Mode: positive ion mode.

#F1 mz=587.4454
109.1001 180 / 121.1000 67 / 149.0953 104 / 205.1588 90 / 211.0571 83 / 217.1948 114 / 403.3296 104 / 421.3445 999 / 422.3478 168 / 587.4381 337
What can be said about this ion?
Low-mass fragments fit 149.0953 C10H13O+, 109.1001 C8H13+. RT 950 s.

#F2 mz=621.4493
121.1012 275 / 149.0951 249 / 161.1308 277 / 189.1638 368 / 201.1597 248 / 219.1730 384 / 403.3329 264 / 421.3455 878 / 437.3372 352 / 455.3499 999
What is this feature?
No annotation. RT 950 s.

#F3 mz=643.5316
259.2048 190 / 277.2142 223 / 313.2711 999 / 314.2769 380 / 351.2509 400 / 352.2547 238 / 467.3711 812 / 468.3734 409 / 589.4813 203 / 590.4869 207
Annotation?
Ion formula probably C37H72NO7+. The selected precursor is its M+1 isotope peak. RT 951 s.

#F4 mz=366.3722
83.0865 45 / 97.1028 84 / 109.1012 44 = C8H13+ / 111.1163 44 = C8H15+ / 135.1165 60 = C10H15+ / 177.1635 46 = C13H21+ loss of C11H27NO / 331.3363 77 / 349.3449 269 = C24H45O+ loss of NH3 / 350.3466 67 / 366.3707 999 = C24H48NO+ (precursor)
What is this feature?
Tentatively the lipid FA 24:1 amide (C24H47NO, [M+H]+). A better scan would help confirm this. RT 951 s.

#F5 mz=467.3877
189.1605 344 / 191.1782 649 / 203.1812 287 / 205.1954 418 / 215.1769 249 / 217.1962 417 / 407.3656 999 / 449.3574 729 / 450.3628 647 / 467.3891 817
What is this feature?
Neutral losses: C2H4O2 to 407.3656. RT 951 s.

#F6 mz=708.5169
109.1014 380 = C8H13+ / 121.1009 319 / 163.1464 287 = C12H19+ / 189.1634 556 = C14H21+ / 203.1778 369 = C15H23+ / 217.1224 307 / 325.2887 299 = C24H37+ / 407.3656 906 = C30H47+ / 437.3400 403 = C30H45O2+ / 441.3691 999 = C30H49O2+
Best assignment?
Ion formula probably C44H70NO6+. RT 953 s.

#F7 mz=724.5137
109.1008 263 = C8H13+ / 161.1294 208 / 201.1616 170 / 255.2084 167 = C19H27+ / 379.2982 245 = C27H39O+ / 403.3328 401 = C30H43+ / 421.3441 999 = C30H45O+ / 437.3385 861 = C30H45O2+ / 455.3485 384 = C30H47O3+ / 673.4817 415
What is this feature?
Ion formula probably C44H70NO7+. RT 953 s.

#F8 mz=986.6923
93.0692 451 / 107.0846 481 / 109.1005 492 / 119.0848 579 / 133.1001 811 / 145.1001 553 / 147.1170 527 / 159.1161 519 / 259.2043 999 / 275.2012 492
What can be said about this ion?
Low-mass fragments fit 159.1161 C12H15+, 145.1001 C11H13+, 119.0848 C9H11+, 109.1005 C8H13+, 107.0846 C8H11+, 93.0692 C7H9+. RT 957 s.

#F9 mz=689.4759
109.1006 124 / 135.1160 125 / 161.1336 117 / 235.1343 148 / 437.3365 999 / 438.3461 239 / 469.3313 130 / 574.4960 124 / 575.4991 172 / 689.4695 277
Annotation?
Low-mass fragments fit 135.1160 C10H15+, 109.1006 C8H13+. RT 958 s.

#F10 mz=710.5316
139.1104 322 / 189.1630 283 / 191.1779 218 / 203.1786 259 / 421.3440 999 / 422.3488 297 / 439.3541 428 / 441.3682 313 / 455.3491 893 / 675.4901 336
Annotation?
Neutral losses: H2O + NH3 to 675.4901. RT 958 s.

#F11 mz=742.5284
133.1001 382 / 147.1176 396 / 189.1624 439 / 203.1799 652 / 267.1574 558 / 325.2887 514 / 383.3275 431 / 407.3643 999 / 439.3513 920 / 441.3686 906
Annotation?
Unknown. RT 959 s.

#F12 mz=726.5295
109.0999 283 = C8H13+ / 175.1472 247 = C13H19+ / 187.1465 237 = C14H19+ / 403.3339 363 = C30H43+ / 421.3424 769 = C30H45O+ / 437.3392 912 = C30H45O2+ / 438.3424 363 / 455.3510 999 = C30H47O3+ / 456.3531 273 / 675.4930 229
What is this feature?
Ion formula probably C44H72NO7+. RT 960 s.

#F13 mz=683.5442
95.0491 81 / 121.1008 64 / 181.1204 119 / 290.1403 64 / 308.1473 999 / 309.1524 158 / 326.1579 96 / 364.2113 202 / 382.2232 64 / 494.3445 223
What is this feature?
Low-mass fragments fit 95.0491 C6H7O+. RT 962 s.

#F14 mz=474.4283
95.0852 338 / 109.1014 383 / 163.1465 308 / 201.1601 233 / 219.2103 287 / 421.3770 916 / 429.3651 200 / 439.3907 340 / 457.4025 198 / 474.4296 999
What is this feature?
Ion formula probably C31H56NO2+. A better scan would help confirm this. RT 963 s.

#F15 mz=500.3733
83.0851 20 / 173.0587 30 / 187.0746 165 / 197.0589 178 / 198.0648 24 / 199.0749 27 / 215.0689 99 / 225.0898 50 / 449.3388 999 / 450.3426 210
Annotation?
Ion formula probably C31H50NO4+. RT 970 s.

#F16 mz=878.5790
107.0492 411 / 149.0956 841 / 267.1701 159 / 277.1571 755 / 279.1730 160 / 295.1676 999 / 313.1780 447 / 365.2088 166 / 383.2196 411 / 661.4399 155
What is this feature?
Low-mass fragments fit 149.0956 C10H13O+, 107.0492 C7H7O+. RT 970 s.

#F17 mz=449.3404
83.0851 53 = C6H11+ / 97.1010 56 = C7H13+ / 111.1157 32 = C8H15+ / 125.1333 30 / 187.0747 346 = C12H11O2+ / 199.0729 71 / 225.0891 161 = C15H13O2+ / 226.0940 36 / 267.1333 49 / 449.3387 999 = C31H45O2+ (precursor)
Identity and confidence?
Ion formula probably C31H45O2+. RT 970 s.
Possible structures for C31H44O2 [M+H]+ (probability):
- 0.42 CC(=CCC1=C(C)C(=O)c2ccccc2C1=O)CCC=C(C)CCCC(C)CCCC(C)C
- 0.58 something else

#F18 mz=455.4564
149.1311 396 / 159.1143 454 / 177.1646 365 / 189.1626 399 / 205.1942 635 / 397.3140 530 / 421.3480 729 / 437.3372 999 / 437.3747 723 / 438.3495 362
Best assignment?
Low-mass fragments fit 149.1311 C11H17+. RT 972 s.

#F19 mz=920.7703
109.0998 38 / 205.1944 176 = C15H25+ / 217.1948 39 / 223.1690 47 = C14H23O2+ / 237.1824 43 / 441.3710 999 = C30H49O2+ / 442.3743 187 / 445.3641 77 = C29H49O3+ / 463.3752 381 = C29H51O4+ / 464.3771 72
Best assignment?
Ion formula probably C59H102NO6+. RT 974 s.

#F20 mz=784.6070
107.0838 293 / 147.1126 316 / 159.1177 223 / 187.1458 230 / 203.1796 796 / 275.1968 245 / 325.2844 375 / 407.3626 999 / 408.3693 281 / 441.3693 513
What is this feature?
Ion formula probably C48H82NO7+. A better scan would help confirm this. Much of the strong signal is not assigned to this ion. RT 975 s.

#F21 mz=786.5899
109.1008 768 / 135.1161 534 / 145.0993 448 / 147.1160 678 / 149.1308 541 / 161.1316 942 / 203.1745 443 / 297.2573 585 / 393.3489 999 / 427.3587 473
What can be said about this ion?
Low-mass fragments fit 147.1160 C11H15+, 135.1161 C10H15+, 109.1008 C8H13+. RT 977 s.

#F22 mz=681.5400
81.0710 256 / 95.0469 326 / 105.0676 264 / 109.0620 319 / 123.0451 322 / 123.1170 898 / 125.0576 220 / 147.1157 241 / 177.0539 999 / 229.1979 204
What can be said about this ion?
Low-mass fragments fit 147.1157 C11H15+. RT 977 s.

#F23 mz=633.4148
95.0475 83 / 163.1111 82 = C11H15O+ / 165.1268 999 = C11H17O+ / 181.1212 124 = C11H17O2+ / 191.1441 88 / 193.1580 107 = C13H21O+ / 209.1530 167 = C13H21O2+ / 287.1990 102 = C19H27O2+ / 615.4012 135 = C40H55O5+ loss of H2O / 633.4124 372 = C40H57O6+ (precursor)
What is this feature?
Ion formula probably C40H57O6+. RT 978 s.

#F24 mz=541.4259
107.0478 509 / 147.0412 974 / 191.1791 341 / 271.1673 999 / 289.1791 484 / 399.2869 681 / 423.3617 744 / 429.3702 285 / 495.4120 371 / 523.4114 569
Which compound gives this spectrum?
No annotation. RT 978 s.

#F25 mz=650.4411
93.0686 199 = C7H9+ / 95.0480 371 = C6H7O+ / 107.0835 263 / 109.0636 187 = C7H9O+ / 121.1014 288 / 135.1142 223 / 165.1268 999 = C11H17O+ / 180.1151 229 / 181.1207 256 = C11H17O2+ / 191.1425 339 = C13H19O+
Identity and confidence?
Ion formula probably C40H60NO6+. RT 980 s.

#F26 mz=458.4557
81.0695 225 = C6H9+ / 83.0850 295 = C6H11+ / 95.0842 329 = C7H11+ / 97.1009 333 = C7H13+ / 109.1011 289 = C8H13+ / 111.1153 219 = C8H15+ / 123.1148 335 / 407.4216 222 / 441.3682 999 / 442.3665 192
Identity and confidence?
C28H60NO3+; most likely C28H56O3 as [M+NH4]+. No structure assigned. RT 982 s.

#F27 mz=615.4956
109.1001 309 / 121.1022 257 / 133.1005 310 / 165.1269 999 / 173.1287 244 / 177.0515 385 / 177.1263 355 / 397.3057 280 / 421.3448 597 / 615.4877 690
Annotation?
Low-mass fragments fit 165.1269 C11H17O+, 109.1001 C8H13+. RT 982 s.

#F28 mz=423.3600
95.0850 60 = C7H11+ / 109.1005 97 = C8H13+ / 121.0993 84 / 191.1800 66 / 203.1778 145 = C15H23+ / 205.1928 149 / 217.1925 165 / 219.1735 111 = C15H23O+ / 231.1740 65 = C16H23O+ loss of C14H24 / 423.3588 999 = C30H47O+ (precursor)
Identity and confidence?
Ion formula C30H47O+; adduct and structure open. Class: Prenol lipids. RT 983 s.

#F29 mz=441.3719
109.0997 251 = C8H13+ / 135.1166 130 = C10H15+ / 147.1180 131 / 161.1314 130 / 191.1790 353 = C14H23+ / 203.1784 169 = C15H23+ / 205.1941 175 = C15H25+ / 217.1943 137 = C16H25+ / 423.3638 133 / 441.3713 999 = C30H49O2+ (precursor)
What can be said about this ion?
Ion formula C30H49O2+; adduct and structure open. A better scan would help confirm this. RT 984 s.

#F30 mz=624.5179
147.1168 190 = C11H15+ / 161.1317 131 / 241.1929 251 = C18H25+ / 259.2047 868 = C18H27O+ / 277.1782 165 = C17H25O3+ / 313.2722 999 = C19H37O3+ / 314.2774 134 / 333.2404 637 = C21H33O3+ / 571.4670 147 = C37H63O4+ loss of 2 H2O + NH3 / 589.4766 590 = C37H65O5+ loss of H2O + NH3
What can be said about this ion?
Ion formula probably C37H70NO6+. RT 987 s.

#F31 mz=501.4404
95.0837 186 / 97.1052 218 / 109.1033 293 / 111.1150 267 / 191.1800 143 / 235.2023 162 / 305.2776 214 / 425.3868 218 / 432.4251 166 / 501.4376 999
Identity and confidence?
Ion formula C32H57N2O2+; adduct and structure open. This ion alone may not settle the call. RT 988 s.

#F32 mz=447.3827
85.1017 166 / 141.1627 84 = C10H21+ / 149.0221 264 / 163.1115 93 = C11H15O+ / 165.0899 366 = C10H13O2+ / 177.0519 166 / 307.1879 53 / 429.3690 999 = C29H49O2+ loss of H2O / 430.3740 274 / 447.3820 172 = C29H51O3+ (precursor)
What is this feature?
[M+H]+ of C29H50O3; a weak lead is Tocopherylquinone, CC1=C(C)C(=O)C(CCC(C)(O)CCCC(C)CCCC(C)CCCC(C)C)=C(C)C1=O or something close to it. RT 990 s.
Possible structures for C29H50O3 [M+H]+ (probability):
- 0.55 Tocopherylquinone, CC1=C(C)C(=O)C(CCC(C)(O)CCCC(C)CCCC(C)CCCC(C)C)=C(C)C1=O
- 0.08 Cc1c(O)c(C)c2c(c1CO)OC(C)(CCCC(C)CCCC(C)CCCC(C)C)CC2
- 0.07 Cc1c(C)c2c(c(C)c1O)CCC(C)(CCCC(C)CCCC(C)CCCC(C)(C)O)O2
- 0.03 13-hydroxy-alpha-tocopherol, Cc1c(C)c2c(c(C)c1O)CCC(C)(CCCC(C)CCCC(C)CCCC(C)CO)O2
- 0.27 something else

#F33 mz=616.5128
109.0997 169 = C8H13+ / 235.2036 207 = C16H27O+ / 285.2411 418 = C17H33O3+ / 309.2413 700 = C19H33O3+ / 313.2727 999 = C19H37O3+ / 337.2714 232 = C21H37O3+ / 397.3090 348 / 439.3416 193 / 467.3723 399 / 547.4688 414
Which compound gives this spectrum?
Ion formula probably C35H70NO7+. RT 994 s.

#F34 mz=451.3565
171.0790 18 = C12H11O+ / 185.0944 49 = C13H13O+ / 187.0750 261 = C12H11O2+ / 197.0954 29 = C14H13O+ / 211.1114 26 = C15H15O+ / 225.1280 30 / 227.1049 33 = C15H15O2+ / 241.1212 30 = C16H17O2+ / 433.3450 40 = C31H45O+ loss of H2O / 451.3555 999 = C31H47O2+ (precursor)
Best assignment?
[M+H]+ of C31H46O2; a weak lead is Phylloquinone, CC(=CCC1=C(C)C(=O)c2ccccc2C1=O)CCCC(C)CCCC(C)CCCC(C)C or something close to it. RT 995 s.
Possible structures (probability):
- 0.24 Phylloquinone, CC(=CCC1=C(C)C(=O)c2ccccc2C1=O)CCCC(C)CCCC(C)CCCC(C)C as [M+H]+
- 0.12 Cc1c2c(c3ccccc3c1O)OC(C)(CCCC(C)CCCC(C)CCCC(C)C)C=C2 as [M+H]+
- 0.04 2-Hydroxy-vitamin K, CC(=CCC1C(=O)c2ccccc2C(=O)C1(C)O)CCCC(C)CCCC(C)CCCC(C)C as [M+H-H2O]+
- 0.03 3-hydroxy-2-methyl-3-phytyl-2,3-dihydro-1,4-naphthoquinone, CC(=CCC1(O)C(=O)c2ccccc2C(=O)C1C)CCCC(C)CCCC(C)CCCC(C)C as [M+H-H2O]+
- 0.57 something else

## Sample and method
Sample origin: Euphorbia amygdaloides
Mass spectrometer: Maxis II q-TOF
Study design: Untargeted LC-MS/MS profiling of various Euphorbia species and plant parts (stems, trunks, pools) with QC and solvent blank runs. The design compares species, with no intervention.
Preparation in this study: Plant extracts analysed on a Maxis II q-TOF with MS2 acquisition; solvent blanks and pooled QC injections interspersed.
Project: Various plant parts
Keywords: Euphorbia, LC-MS
